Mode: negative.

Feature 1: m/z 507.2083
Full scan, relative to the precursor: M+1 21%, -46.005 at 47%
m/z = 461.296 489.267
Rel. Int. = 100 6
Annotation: Best ion formula, uncertain: C22H35O13-. A better scan would help confirm this. Some main peaks are unassigned, so the spectrum may be mixed. RT = 43.5 min Energy setting: 35.

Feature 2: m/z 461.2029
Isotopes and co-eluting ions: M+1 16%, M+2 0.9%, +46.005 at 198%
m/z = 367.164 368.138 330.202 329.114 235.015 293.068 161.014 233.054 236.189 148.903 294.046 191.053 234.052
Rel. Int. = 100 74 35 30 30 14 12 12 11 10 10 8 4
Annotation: Best ion formula, uncertain: C21H33O11-. This ion alone may not settle the call. Some main peaks are unassigned, so the spectrum may be mixed. RT = 43.4 min Energy setting: 35.

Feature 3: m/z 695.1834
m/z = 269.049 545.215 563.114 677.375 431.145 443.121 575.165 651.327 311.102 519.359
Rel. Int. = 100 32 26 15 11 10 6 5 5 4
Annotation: Best ion formula, uncertain: C31H35O18-. This ion alone may not settle the call. The spectrum may be mixed. RT = 43.9 min Energy setting: 35.

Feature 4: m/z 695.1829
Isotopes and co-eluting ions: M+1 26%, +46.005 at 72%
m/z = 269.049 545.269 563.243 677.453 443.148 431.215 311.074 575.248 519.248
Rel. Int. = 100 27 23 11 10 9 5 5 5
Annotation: Best ion formula, uncertain: C31H35O18-. This ion alone may not settle the call. Some main peaks are unassigned, so the spectrum may be mixed. RT = 44.0 min Energy setting: 35.

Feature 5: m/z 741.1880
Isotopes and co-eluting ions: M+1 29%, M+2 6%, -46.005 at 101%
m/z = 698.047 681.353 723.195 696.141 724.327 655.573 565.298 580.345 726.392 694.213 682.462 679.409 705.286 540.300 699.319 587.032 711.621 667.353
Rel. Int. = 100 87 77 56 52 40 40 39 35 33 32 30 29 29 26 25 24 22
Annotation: Best ion formula, uncertain: C32H37O20-. Some main peaks are unassigned, so the spectrum may be mixed. RT = 44.0 min Energy setting: 35.

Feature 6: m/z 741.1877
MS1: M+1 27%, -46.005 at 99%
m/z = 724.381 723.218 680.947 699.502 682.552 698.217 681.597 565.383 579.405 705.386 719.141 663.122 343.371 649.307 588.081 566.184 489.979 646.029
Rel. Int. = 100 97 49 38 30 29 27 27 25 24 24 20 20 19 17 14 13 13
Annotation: Best ion formula, uncertain: C32H37O20-. Some main peaks are unassigned, so the spectrum may be mixed. RT = 44.1 min Energy setting: 35.

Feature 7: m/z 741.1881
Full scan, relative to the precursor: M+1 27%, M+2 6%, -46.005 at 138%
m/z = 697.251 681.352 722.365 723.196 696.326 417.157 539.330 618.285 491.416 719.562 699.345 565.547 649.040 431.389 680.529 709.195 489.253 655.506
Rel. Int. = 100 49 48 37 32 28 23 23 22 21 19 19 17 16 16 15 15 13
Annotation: Best ion formula, uncertain: C32H37O20-. A better scan would help confirm this. Some main peaks are unassigned, so the spectrum may be mixed. RT = 44.0 min Energy setting: 35.

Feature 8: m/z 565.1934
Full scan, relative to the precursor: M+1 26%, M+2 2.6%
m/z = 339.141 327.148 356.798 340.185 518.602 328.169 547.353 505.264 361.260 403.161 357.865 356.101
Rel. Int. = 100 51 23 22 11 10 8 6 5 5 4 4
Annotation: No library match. Formula candidates: C28H29N4O9- 0.11. RT = 44.4 min Energy setting: 35.

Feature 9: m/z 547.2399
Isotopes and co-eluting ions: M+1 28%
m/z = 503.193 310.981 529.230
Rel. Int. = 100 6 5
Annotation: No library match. Formula candidates: C24H40N2O10P- 0.19. RT = 44.0 min Energy setting: 35.

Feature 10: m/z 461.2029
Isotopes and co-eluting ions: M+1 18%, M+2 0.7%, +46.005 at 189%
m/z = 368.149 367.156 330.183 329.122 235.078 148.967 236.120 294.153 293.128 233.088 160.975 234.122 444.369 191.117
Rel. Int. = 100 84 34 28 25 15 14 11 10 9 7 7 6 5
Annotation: Best ion formula, uncertain: C21H33O11-. This ion alone may not settle the call. RT = 43.4 min Energy setting: 35.

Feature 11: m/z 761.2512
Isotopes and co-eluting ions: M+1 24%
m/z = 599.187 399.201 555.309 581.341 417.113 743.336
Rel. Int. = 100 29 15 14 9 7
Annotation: Ion formula C33H45O20-; adduct and structure open. A better scan would help confirm this. RT = 43.6 min Energy setting: 35.

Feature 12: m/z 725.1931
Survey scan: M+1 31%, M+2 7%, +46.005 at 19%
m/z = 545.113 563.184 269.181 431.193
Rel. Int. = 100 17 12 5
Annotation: Best ion formula, uncertain: C32H37O19-. RT = 43.3 min Energy setting: 35.
Assigned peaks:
- 431.193 C20H31O10-
- 545.113 C22H25O16- (loss of C10H12O3)

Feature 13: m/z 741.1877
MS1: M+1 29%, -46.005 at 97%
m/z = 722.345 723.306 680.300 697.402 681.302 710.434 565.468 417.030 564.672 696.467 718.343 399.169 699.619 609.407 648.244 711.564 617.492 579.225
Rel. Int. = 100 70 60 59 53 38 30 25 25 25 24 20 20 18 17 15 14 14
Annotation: Best ion formula, uncertain: C32H37O20-. Some main peaks are unassigned, so the spectrum may be mixed. RT = 44.0 min Energy setting: 35.

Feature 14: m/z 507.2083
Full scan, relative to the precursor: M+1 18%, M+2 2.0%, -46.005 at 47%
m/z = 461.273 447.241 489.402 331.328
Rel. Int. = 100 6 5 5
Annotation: Best ion formula, uncertain: C22H35O13-. A better scan would help confirm this. Some main peaks are unassigned, so the spectrum may be mixed. RT = 43.5 min Energy setting: 35.

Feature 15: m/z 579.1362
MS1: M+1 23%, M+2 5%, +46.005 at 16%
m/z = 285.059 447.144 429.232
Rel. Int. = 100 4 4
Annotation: Best ion formula, uncertain: C26H27O15-. A better scan would help confirm this. RT = 44.4 min Energy setting: 35.

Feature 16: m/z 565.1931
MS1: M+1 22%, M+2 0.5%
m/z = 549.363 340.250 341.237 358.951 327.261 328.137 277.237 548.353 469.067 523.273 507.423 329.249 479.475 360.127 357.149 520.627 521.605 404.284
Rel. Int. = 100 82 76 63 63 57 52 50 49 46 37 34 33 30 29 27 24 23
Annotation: Best ion formula, uncertain: C27H33O13-. Some main peaks are unassigned, so the spectrum may be mixed. RT = 43.8 min Energy setting: 35.

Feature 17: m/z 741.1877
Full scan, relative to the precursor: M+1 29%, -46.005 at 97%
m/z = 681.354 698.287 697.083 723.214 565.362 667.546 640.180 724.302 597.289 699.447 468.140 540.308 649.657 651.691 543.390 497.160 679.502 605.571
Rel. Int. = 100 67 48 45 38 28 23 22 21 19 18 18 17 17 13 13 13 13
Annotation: Best ion formula, uncertain: C32H37O20-. Some main peaks are unassigned, so the spectrum may be mixed. RT = 44.0 min Energy setting: 35.

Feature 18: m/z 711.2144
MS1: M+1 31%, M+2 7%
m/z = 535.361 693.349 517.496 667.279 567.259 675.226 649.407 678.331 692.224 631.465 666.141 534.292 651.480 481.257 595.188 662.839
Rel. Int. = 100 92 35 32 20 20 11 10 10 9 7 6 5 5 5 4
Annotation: Best ion formula, uncertain: C32H39O18-. Some main peaks are unassigned, so the spectrum may be mixed. RT = 44.4 min Energy setting: 35.

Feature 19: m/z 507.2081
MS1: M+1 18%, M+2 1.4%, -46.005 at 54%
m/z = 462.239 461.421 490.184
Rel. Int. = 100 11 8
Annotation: Best ion formula, uncertain: C22H35O13-. A better scan would help confirm this. Some main peaks are unassigned, so the spectrum may be mixed. RT = 43.3 min Energy setting: 35.

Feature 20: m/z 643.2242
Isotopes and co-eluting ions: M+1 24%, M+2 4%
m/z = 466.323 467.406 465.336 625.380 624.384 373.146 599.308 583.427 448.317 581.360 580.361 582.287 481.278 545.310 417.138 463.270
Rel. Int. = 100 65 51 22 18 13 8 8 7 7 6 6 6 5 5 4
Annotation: Best ion formula, uncertain: C29H39O16-. Some main peaks are unassigned, so the spectrum may be mixed. RT = 43.7 min Energy setting: 35.

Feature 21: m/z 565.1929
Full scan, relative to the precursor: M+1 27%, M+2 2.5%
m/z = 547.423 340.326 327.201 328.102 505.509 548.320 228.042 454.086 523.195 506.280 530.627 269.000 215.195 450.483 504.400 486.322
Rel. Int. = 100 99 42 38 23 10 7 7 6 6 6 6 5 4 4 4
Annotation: Best ion formula, uncertain: C27H33O13-. Some main peaks are unassigned, so the spectrum may be mixed. RT = 43.5 min Energy setting: 35.

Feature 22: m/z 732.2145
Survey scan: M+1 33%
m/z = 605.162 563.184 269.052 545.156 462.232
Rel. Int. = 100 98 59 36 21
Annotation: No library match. Formula candidates: C27H43NO20P- 0.19. RT = 43.7 min Energy setting: 35.

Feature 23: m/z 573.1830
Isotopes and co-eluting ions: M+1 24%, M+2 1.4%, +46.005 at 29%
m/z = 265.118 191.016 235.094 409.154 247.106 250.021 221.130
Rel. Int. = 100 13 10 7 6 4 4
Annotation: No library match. Formula candidates: C26H29N4O11- 0.12. RT = 44.2 min Energy setting: 35.

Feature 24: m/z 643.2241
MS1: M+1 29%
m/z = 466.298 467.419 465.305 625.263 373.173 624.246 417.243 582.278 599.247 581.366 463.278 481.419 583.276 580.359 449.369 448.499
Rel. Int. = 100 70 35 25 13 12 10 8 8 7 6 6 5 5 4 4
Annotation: Best ion formula, uncertain: C29H39O16-. A better scan would help confirm this. Some main peaks are unassigned, so the spectrum may be mixed. RT = 43.8 min Energy setting: 35.

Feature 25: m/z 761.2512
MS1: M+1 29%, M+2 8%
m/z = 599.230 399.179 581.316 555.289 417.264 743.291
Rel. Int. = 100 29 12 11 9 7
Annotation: Ion formula C33H45O20-; adduct and structure open. A better scan would help confirm this. RT = 43.6 min Energy setting: 35.

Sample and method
Listed for the study as a whole: Petroselinum crispum, blank sample
Mass spectrometer: LTQ-FT (Thermo Fisher Scientific)
This injection: organism: Petroselinum crispum; tissue: shoot; treatment: greenhouse grown, 34S labeled; cultivar: Paramount
Project: LC-MS analysis of parsley
Accession: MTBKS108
